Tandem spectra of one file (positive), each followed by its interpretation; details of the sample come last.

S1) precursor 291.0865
strong (>30%): 139.038 [C7H7O3+] 160.061 165.054 [C9H9O3+] 291.086 [C15H15O6+ (precursor)]
medium (5-30%): 123.045 [C7H7O2+] 132.065 140.042 147.045 179.071 [C10H11O3+] 207.064 [C11H11O4+]
Interpretation: C15H15O6+; most likely C15H14O6 as [M+H]+. No structure assigned. Likely class: Flavonoids. Retention 48 s.
Structure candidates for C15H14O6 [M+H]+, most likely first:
  epicatechin, Oc1cc(O)c2c(c1)OC(c1ccc(O)c(O)c1)C(O)C2 0.25
  3`,4,4`,5,7-Pentahydroxyflavan, Oc1cc(O)c2c(c1)OC(c1ccc(O)c(O)c1)CC2O 0.06
  O=C1C=CC(C2Oc3cc(O)cc(O)c3CC2O)CC1=O 0.03
  Mesquitol, Oc1ccc(C2Oc3c(ccc(O)c3O)CC2O)cc1O 0.03
  none of these 0.63

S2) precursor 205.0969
strong (>30%): 188.070 [C11H10NO2+] 205.097 [C11H13N2O2+ (precursor)]
medium (5-30%): 118.063 127.071 131.040 132.082 [C9H10N+ (*Cc1c[nH]c2ccccc12)] 144.083 146.059 171.104 189.074
Interpretation: Likely Tryptophan, NC(Cc1c[nH]c2ccccc12)C(=O)O (C11H12N2O2, [M+H]+). Likely class: Indoles and derivatives. This scan alone may not settle the call. Retention 48 s.
Structure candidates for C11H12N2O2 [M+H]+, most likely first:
  Tryptophan, NC(Cc1c[nH]c2ccccc12)C(=O)O 0.79
  none of these 0.21

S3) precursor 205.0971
strong (>30%): 188.071 [C11H10NO2+]
medium (5-30%): 132.076 141.090 146.057 169.085 187.103 189.074 205.097 [C11H13N2O2+ (precursor)]
weak (<5%): 99.082 195.024
Interpretation: Likely Tryptophan, NC(Cc1c[nH]c2ccccc12)C(=O)O (C11H12N2O2, [M+H]+). Likely class: Indoles and derivatives. This scan alone may not settle the call. Retention 49 s.
Structure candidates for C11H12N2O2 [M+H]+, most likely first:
  Tryptophan, NC(Cc1c[nH]c2ccccc12)C(=O)O 0.72
  none of these 0.28

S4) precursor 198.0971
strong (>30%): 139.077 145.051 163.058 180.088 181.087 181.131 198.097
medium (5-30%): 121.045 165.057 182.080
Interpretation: Ion formula C6H16NO6+; adduct and structure open. This scan alone may not settle the call. Retention 50 s.

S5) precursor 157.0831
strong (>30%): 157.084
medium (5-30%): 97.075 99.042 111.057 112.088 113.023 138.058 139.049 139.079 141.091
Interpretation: Ion formula probably C6H14NaO3+. This scan alone may not settle the call. Retention 51 s.

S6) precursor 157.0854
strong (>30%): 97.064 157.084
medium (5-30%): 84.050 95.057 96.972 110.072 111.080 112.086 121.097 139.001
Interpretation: C8H13O3+; most likely C8H12O3 as [M+H]+. No structure assigned. Retention 52 s.

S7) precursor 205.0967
strong (>30%): 146.061 [C9H8NO+] 188.071 [C11H10NO2+] 205.097 [C11H13N2O2+ (precursor)]
medium (5-30%): 144.080 [C10H10N+] 169.086 171.100 186.112 187.105 189.072
weak (<5%): 190.114
Interpretation: [M+H]+ of C11H12N2O2; best candidate, uncertain: 2-(1H-indol-3-ylmethylamino)acetic acid, O=C(O)CNCc1c[nH]c2ccccc12. Retention 55 s.
Structure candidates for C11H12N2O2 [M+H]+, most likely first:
  2-(1H-indol-3-ylmethylamino)acetic acid, O=C(O)CNCc1c[nH]c2ccccc12 0.66
  Tryptophan, NC(Cc1c[nH]c2ccccc12)C(=O)O 0.13
  none of these 0.21

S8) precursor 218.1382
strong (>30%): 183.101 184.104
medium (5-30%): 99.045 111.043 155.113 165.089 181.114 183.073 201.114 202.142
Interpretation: Ion formula C10H20NO4+; adduct and structure open. Retention 56 s.

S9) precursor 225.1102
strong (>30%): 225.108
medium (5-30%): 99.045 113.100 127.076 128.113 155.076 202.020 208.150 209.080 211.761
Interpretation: Ion formula probably C10H18NaO4+. This scan alone may not settle the call. Retention 56 s.

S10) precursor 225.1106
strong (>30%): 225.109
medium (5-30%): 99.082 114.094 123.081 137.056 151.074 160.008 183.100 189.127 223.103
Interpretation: Ion formula probably C10H18NaO4+. This scan alone may not settle the call. Retention 57 s.

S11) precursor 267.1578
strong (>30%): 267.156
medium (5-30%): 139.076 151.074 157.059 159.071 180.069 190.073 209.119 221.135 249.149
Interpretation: Neutral losses: H2O to 249.149. Retention 57 s.

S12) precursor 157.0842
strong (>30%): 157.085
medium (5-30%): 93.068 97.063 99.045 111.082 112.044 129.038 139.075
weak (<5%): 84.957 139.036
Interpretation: Ion formula probably C6H14NaO3+. This scan alone may not settle the call. Retention 58 s.

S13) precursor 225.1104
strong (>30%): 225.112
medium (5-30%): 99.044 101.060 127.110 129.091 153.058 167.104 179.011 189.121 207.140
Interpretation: Not annotated. Retention 59 s.

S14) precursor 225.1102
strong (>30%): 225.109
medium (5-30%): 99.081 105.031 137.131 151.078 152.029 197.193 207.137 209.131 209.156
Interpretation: Ion formula probably C10H18NaO4+. This scan alone may not settle the call. Retention 60 s.

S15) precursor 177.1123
strong (>30%): 141.092 [C8H13O2+] 143.105
medium (5-30%): 97.064 [C6H9O+] 97.077 101.057 103.073 125.093 159.103 159.968 177.113 [C8H17O4+ (precursor)]
Interpretation: C8H17O4+; most likely C8H16O4 as [M+H]+. No structure assigned. This scan alone may not settle the call. Retention 60 s.

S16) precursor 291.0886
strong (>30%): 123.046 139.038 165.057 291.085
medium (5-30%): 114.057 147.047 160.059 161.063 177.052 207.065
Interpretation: Ion formula C15H15O6+; adduct and structure open. This scan alone may not settle the call. Retention 61 s.

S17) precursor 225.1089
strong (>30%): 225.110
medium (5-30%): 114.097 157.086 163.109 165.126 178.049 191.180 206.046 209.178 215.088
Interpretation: Ion formula probably C10H18NaO4+. This scan alone may not settle the call. Retention 62 s.

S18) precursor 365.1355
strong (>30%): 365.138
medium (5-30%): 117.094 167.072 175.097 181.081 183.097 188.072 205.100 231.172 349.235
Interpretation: Ion formula probably C20H22NaO5+. Another ion of the same compound would help confirm this. Retention 64 s.

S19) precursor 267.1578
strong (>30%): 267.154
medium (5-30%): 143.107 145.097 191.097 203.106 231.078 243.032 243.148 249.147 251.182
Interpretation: Ion formula probably C13H24NaO4+. This scan alone may not settle the call. Retention 65 s.

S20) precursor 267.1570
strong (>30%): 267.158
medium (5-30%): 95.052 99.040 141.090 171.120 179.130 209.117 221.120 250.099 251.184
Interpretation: Ion formula probably C15H23O4+. This scan alone may not settle the call. Retention 66 s.

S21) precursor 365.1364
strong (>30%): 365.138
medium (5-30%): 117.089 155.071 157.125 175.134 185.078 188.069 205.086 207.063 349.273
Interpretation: Ion formula C20H22NaO5+; adduct and structure open. Another ion of the same compound would help confirm this. Retention 73 s.

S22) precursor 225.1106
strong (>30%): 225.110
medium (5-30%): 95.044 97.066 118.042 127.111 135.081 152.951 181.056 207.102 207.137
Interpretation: Ion formula probably C10H18NaO4+. This scan alone may not settle the call. Retention 76 s.

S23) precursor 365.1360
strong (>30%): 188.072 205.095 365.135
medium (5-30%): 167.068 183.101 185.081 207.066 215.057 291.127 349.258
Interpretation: Ion formula C20H22NaO5+; adduct and structure open. Another ion of the same compound would help confirm this. Retention 79 s.

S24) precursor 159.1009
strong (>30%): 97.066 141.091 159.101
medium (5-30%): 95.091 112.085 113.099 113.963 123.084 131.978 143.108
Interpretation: C8H15O3+; most likely C8H14O3 as [M+H]+. No structure assigned. Retention 83 s.

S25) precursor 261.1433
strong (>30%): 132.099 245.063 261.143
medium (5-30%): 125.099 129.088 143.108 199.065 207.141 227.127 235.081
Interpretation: Ion formula C11H21N2O5+; adduct and structure open. This scan alone may not settle the call. Retention 87 s.

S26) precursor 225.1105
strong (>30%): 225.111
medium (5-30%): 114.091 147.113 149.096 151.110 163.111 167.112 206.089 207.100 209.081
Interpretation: Ion formula probably C10H18NaO4+. This scan alone may not settle the call. Retention 88 s.

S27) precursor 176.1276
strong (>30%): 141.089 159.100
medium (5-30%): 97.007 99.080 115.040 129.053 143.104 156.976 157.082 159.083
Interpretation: Ion formula probably C8H18NO3+. Retention 90 s.

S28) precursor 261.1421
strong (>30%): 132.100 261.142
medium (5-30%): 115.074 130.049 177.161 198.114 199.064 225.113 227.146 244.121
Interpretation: Ion formula probably C11H21N2O5+. This scan alone may not settle the call. Retention 93 s.

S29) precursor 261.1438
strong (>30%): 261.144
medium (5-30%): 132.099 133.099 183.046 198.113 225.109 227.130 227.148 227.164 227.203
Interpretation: Ion formula probably C11H21N2O5+. This scan alone may not settle the call. Retention 94 s.

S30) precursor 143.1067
strong (>30%): 125.097 [C8H13O+] 143.106 [C8H15O2+ (precursor)]
medium (5-30%): 85.063 97.100 107.086 [C8H11+]
weak (<5%): 97.065 [C6H9O+] 98.066 99.042 108.089 125.057
Interpretation: C8H15O2+; most likely C8H14O2 as [M+H]+. No structure assigned. This scan alone may not settle the call. Retention 95 s.
Structure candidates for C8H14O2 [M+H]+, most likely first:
  CCCC1CCCC(=O)O1 0.20
  2-hydroxy-2,5,5-trimethylcyclopentan-1-one, CC1(C)CCC(C)(O)C1=O 0.04
  gamma-Octanolactone, CCCCC1CCC(=O)O1 0.03
  3,6-Octanedione, CCC(=O)CCC(=O)CC 0.03
  none of these 0.70

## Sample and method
Study organism: Homo sapiens
Mass spectrometer: maXis
Preparation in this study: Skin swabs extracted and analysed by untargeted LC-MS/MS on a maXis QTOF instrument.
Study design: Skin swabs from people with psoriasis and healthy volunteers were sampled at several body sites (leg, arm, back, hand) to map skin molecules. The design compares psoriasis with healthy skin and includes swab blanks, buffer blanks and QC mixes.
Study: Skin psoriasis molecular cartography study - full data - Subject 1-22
